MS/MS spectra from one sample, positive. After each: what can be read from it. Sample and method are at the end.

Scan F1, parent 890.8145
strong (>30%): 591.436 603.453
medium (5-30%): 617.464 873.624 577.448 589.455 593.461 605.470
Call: Ion formula C56H108NO6+; adduct and structure open. This scan alone may not settle the call. Much of the strong signal is not assigned to this ion. RT = 1702 s

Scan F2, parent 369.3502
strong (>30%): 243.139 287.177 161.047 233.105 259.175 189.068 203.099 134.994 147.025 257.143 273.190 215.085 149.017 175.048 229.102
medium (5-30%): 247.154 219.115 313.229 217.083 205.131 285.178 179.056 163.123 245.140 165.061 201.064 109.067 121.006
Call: Ion formula C27H45+; adduct and structure open. This scan alone may not settle the call. Much of the strong signal is not assigned to this ion. RT = 1705 s

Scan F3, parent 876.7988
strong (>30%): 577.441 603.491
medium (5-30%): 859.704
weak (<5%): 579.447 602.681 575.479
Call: Tentative composition C55H106NO6+. This scan alone may not settle the call. Much of the strong signal is not assigned to this ion. RT = 1707 s

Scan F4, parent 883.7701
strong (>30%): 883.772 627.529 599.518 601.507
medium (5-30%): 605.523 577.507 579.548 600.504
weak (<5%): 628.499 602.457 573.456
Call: Tentative composition C55H104NaO6+. This scan alone may not settle the call. RT = 1713 s

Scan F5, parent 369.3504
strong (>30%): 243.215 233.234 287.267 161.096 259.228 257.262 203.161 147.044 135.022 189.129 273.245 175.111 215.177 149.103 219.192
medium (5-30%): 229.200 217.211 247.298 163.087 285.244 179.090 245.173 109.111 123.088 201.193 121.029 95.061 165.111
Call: Ion formula C27H45+; adduct and structure open. This scan alone may not settle the call. Much of the strong signal is not assigned to this ion. RT = 1714 s

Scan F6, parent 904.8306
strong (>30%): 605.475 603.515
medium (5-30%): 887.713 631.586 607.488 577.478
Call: Ion formula C57H110NO6+; adduct and structure open. This scan alone may not settle the call. Much of the strong signal is not assigned to this ion. RT = 1719 s

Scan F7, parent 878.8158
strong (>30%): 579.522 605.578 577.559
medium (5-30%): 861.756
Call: Ion formula C55H108NO6+; adduct and structure open. This scan alone may not settle the call. RT = 1720 s

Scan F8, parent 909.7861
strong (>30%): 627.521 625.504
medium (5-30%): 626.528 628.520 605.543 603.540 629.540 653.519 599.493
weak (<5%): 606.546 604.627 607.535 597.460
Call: Ion formula C57H106NaO6+; adduct and structure open. This scan alone may not settle the call. Much of the strong signal is not assigned to this ion. RT = 1722 s

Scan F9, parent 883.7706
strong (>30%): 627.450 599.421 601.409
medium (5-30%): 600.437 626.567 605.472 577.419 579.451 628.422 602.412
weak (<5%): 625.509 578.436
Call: Tentative composition C55H104NaO6+. This scan alone may not settle the call. Much of the strong signal is not assigned to this ion. RT = 1722 s

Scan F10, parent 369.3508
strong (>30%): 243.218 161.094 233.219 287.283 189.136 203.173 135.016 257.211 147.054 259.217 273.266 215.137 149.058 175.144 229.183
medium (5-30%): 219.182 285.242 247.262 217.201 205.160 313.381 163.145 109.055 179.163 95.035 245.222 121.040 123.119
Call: Ion formula C27H45+; adduct and structure open. This scan alone may not settle the call. Much of the strong signal is not assigned to this ion. RT = 1724 s

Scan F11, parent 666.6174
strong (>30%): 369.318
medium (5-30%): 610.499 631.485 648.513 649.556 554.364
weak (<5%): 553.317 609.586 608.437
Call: Ion formula C45H80NO2+; adduct and structure open. This scan alone may not settle the call. RT = 1725 s

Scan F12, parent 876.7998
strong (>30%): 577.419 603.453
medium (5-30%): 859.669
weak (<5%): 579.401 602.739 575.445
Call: Tentative composition C55H106NO6+. Much of the strong signal is not assigned to this ion. RT = 1727 s

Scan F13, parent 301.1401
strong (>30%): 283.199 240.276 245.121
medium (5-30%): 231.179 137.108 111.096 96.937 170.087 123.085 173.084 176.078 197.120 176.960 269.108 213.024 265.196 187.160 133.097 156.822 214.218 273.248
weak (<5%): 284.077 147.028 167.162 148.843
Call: Fragments with one fitting formula: 137.108 C8H13N2+, 133.097 C5H13N2O2+. RT = 1730 s

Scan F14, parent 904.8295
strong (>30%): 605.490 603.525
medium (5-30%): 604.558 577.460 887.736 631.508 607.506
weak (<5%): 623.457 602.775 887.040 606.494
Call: Ion formula C57H110NO6+; adduct and structure open. This scan alone may not settle the call. Much of the strong signal is not assigned to this ion. RT = 1731 s

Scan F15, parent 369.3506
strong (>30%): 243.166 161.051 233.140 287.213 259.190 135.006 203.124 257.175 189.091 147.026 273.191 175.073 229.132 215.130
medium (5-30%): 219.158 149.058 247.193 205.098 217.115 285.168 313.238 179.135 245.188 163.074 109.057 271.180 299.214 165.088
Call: Ion formula C27H45+; adduct and structure open. This scan alone may not settle the call. Much of the strong signal is not assigned to this ion. RT = 1734 s

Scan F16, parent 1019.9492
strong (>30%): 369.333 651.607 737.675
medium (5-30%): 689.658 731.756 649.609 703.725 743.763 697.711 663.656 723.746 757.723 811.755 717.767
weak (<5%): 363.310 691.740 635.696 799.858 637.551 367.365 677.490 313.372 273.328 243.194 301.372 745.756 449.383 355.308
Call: Tentative composition C72H123O2+. This scan alone may not settle the call. Much of the strong signal is not assigned to this ion. RT = 1738 s

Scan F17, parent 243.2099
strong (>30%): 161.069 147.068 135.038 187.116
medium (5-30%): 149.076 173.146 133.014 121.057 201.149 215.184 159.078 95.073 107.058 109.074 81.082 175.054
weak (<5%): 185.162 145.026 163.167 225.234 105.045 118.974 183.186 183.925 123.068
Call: Ion formula C18H27+; adduct and structure open. This scan alone may not settle the call. Much of the strong signal is not assigned to this ion. RT = 1741 s

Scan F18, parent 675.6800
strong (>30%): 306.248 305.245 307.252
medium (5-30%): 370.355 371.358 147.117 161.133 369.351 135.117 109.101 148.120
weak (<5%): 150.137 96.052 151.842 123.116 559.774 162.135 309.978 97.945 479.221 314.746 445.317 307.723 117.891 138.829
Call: Fragments with one fitting formula: 161.133 C12H17+, 147.117 C11H15+, 135.117 C10H15+, 109.101 C8H13+. RT = 1743 s

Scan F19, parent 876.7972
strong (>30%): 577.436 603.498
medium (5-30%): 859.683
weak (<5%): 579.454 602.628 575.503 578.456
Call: Ion formula C55H106NO6+; adduct and structure open. This scan alone may not settle the call. Much of the strong signal is not assigned to this ion. RT = 1744 s

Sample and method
Organism or sample type: Homo sapiens
Instrument: LTQ Velos ETD
Method: LC-MS/MS lipidomics, positive mode
Clinical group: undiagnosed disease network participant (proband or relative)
Material: blood plasma
Project: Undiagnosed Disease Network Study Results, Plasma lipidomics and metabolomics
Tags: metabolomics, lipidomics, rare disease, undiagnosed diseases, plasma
